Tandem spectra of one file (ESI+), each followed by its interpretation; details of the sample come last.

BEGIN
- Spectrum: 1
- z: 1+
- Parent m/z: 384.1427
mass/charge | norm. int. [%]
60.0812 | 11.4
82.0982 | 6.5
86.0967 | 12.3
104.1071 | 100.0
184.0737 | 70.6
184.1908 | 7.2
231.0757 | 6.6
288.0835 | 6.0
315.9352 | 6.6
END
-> Tentatively the lipid LPC 6:2;O2 (C14H26NO9P, [M+H]+). Confidence 0.68. Retention time: 0.5 min.

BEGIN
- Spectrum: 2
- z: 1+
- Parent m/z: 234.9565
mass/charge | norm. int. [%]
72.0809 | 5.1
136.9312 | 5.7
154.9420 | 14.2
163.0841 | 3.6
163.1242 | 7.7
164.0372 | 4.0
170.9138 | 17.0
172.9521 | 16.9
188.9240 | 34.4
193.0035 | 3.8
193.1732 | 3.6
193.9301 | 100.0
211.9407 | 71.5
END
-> Reads as inorganic or metal-containing ion. Confidence 0.80. Retention time: 0.5 min.

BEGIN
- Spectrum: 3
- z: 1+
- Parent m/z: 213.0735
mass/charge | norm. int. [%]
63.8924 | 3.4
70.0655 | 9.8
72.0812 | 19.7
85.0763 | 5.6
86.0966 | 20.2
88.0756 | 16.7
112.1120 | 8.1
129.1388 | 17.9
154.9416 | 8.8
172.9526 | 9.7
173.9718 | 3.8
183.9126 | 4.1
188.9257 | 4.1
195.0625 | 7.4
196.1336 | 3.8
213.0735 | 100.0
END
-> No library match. No confident formula. Precursor loses H2O to 195.0625. By mass alone: 70.0655 C4H8N+. Retention time: 0.5 min.

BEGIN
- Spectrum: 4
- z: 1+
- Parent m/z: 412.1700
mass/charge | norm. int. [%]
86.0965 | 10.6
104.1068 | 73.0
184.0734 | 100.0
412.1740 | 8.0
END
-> Tentatively the lipid LPC 8:2;O2 (C16H30NO9P, [M+H]+). Confidence 0.62. Retention time: 0.5 min.

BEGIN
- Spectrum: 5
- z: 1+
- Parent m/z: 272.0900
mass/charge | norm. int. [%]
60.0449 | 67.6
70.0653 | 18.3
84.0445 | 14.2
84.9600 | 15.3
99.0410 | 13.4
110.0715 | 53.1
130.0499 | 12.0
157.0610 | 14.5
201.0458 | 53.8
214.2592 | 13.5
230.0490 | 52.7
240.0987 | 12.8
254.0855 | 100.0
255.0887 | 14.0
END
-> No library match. No confident formula. By mass alone: 84.0445 C4H6NO+, 70.0653 C4H8N+, 60.0449 C2H6NO+. Retention time: 0.5 min.

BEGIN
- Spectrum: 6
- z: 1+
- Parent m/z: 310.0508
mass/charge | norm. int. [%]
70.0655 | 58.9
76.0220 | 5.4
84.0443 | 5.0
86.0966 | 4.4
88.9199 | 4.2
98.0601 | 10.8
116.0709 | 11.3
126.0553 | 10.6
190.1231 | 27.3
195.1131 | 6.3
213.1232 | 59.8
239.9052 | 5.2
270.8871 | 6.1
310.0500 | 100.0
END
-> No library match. No confident formula. By mass alone: 126.0553 C6H8NO2+, 98.0601 C5H8NO+, 70.0655 C4H8N+. Retention time: 0.5 min.

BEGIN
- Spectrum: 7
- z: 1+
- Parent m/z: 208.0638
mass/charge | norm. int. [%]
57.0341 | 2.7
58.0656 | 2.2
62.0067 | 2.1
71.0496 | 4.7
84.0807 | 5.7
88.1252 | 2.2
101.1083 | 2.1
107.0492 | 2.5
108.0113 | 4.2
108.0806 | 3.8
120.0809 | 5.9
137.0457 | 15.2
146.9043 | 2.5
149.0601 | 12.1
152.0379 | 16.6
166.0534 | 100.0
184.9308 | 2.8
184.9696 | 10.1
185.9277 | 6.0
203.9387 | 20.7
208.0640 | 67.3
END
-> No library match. Formula candidates: C7H14NO4S+, score 0.54. If right, neutral C7H13NO4S, [M+H]+. Precursor loses C2H2O to 166.0534. By mass alone: 84.0807 C5H10N+. Retention time: 0.5 min.

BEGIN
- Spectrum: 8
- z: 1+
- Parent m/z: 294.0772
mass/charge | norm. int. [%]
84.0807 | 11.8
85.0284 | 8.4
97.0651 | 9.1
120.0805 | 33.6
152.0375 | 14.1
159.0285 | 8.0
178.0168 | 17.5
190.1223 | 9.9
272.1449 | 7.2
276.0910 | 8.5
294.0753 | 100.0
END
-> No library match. Formula candidates: C12H17NNaO4S+, score 0.14. By mass alone: 97.0651 C6H9O+, 85.0284 C4H5O2+, 84.0807 C5H10N+. Retention time: 0.5 min.

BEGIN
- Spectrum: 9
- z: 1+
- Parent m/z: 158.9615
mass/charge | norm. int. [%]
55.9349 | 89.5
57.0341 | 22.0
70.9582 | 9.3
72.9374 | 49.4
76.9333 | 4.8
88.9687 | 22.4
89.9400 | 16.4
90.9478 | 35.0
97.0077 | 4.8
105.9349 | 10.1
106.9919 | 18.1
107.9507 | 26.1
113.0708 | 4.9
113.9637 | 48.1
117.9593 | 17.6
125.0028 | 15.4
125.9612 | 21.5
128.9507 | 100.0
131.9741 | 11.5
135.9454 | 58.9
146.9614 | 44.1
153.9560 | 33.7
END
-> Reads as inorganic or metal-containing ion. Confidence 0.80. Retention time: 0.5 min.

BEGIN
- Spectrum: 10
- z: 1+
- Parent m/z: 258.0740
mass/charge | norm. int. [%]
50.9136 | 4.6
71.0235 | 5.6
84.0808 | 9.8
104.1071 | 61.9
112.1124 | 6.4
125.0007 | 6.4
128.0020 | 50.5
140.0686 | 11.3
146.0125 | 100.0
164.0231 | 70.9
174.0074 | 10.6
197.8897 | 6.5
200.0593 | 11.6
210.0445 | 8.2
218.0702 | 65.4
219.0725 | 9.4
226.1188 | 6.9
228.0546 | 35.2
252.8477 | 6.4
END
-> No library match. No confident formula. By mass alone: 104.1071 C5H14NO+, 84.0808 C5H10N+, 71.0235 C2H3N2O+. Retention time: 0.5 min.

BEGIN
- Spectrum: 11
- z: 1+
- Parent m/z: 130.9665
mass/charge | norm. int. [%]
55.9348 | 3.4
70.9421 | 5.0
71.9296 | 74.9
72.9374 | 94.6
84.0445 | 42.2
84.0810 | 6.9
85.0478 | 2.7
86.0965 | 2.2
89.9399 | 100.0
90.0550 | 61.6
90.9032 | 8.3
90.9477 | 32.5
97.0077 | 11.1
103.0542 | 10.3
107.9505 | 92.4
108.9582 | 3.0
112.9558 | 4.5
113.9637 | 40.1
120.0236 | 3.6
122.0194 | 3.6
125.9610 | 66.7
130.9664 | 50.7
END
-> Likely iron adduct ion: FeC2H5NO2+. Confidence 0.97. Retention time: 0.6 min.

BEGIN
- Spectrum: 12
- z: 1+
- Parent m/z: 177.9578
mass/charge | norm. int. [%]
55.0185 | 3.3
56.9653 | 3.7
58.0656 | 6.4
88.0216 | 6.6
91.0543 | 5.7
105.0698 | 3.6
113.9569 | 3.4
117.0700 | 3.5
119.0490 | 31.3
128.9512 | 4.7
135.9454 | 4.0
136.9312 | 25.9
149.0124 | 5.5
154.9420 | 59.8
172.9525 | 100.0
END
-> Reads as inorganic or metal-containing ion. Confidence 0.80. Retention time: 0.6 min.

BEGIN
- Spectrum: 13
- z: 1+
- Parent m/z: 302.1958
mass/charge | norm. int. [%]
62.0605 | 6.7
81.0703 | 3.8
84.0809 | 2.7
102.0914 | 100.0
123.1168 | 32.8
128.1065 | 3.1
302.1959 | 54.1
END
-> Tentatively CC1(C)CC(OC(=O)CCC(=O)O)CC(C)(C)N1CCO (C15H27NO5, [M+H]+). Confidence 0.65. Retention time: 0.6 min.
Chance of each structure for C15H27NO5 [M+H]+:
CC1(C)CC(OC(=O)CCC(=O)O)CC(C)(C)N1CCO 0.65
CC1(C)CC(O)CC(C)(C)N1CCOC(=O)CCC(=O)O 0.05
CCON1C(C)(C)CC(OC(=O)CCC(=O)O)CC1(C)C 0.04
CC(O)N1C(C)(C)CC(OC(=O)CCC(=O)O)CC1(C)C 0.03
not listed 0.23

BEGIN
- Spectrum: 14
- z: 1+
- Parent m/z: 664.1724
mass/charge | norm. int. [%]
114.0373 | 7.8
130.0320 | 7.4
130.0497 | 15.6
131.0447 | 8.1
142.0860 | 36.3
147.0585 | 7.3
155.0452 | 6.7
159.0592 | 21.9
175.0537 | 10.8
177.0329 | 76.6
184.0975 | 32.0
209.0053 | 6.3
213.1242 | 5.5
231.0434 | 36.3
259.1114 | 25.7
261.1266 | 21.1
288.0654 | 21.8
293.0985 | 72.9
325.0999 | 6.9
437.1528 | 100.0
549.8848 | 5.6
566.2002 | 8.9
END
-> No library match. No confident formula. By mass alone: 155.0452 C6H7N2O3+, 130.0497 C5H8NO3+. Retention time: 0.6 min.

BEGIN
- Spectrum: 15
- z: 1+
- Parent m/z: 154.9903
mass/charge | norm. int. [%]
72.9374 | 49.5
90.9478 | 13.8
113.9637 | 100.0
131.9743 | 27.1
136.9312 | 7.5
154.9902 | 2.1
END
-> Reads as inorganic or metal-containing ion. Confidence 0.80. Retention time: 0.6 min.

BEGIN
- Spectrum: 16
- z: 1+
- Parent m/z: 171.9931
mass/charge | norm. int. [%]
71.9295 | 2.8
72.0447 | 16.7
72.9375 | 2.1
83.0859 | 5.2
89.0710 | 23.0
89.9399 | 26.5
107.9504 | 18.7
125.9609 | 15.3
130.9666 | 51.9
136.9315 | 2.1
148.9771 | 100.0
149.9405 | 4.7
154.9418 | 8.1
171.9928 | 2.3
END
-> Reads as inorganic or metal-containing ion. Confidence 0.80. Retention time: 0.6 min.

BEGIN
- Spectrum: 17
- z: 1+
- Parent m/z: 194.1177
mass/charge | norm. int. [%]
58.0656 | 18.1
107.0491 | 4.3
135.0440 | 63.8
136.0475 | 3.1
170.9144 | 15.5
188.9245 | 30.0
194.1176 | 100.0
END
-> [M]+ of C11H16NO2; a weak lead is (4-carboxyphenyl)methyl-trimethylazanium, C[N+](C)(C)Cc1ccc(C(=O)O)cc1 or something close to it. Likely class: Benzene and substituted derivatives. Confidence 0.52. Retention time: 0.6 min.
Chance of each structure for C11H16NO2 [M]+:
(4-carboxyphenyl)methyl-trimethylazanium, C[N+](C)(C)Cc1ccc(C(=O)O)cc1 0.39
(3-carboxyphenyl)methyl-trimethylazanium, C[N+](C)(C)Cc1cccc(C(=O)O)c1 0.03
not listed 0.58

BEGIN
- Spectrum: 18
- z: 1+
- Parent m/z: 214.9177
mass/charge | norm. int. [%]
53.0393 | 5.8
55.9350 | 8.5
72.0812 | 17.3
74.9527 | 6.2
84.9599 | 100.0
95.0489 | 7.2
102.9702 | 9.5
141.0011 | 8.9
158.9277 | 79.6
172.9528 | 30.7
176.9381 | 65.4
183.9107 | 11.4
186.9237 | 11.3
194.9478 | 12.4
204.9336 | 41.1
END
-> Reads as inorganic or metal-containing ion. Confidence 0.80. Retention time: 0.6 min.

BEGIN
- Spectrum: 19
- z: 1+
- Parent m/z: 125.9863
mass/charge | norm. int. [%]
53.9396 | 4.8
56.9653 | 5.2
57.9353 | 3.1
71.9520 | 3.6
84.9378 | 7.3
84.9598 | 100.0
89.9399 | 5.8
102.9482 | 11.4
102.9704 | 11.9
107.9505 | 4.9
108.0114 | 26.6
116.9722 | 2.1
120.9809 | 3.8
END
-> Reads as inorganic or metal-containing ion. Confidence 0.80. Retention time: 0.7 min.

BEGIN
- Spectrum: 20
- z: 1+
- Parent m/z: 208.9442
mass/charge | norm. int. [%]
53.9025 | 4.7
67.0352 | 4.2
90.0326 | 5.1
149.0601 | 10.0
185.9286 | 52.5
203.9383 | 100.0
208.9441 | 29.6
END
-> Reads as inorganic or metal-containing ion. Confidence 0.80. Retention time: 0.7 min.

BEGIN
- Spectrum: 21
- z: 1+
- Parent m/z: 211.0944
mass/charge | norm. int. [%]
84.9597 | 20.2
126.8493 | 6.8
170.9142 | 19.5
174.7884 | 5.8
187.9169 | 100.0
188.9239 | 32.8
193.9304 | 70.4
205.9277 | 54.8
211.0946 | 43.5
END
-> Reads as inorganic or metal-containing ion. Confidence 0.80. Retention time: 0.7 min.

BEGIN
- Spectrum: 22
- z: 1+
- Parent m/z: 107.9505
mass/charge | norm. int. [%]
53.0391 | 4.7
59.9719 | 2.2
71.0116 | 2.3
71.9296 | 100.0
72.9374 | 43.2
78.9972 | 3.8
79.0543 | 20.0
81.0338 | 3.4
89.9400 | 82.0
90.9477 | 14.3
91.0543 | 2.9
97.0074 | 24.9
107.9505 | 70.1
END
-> Reads as inorganic or metal-containing ion. Confidence 0.80. Retention time: 0.7 min.

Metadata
Organism or sample type: Mus musculus
MS platform: Q Exactive
Preparation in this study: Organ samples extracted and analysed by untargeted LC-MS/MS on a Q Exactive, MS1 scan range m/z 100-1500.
Sex: female
Material: heart
Data set: ABX 3D Mouse Plates 22-28
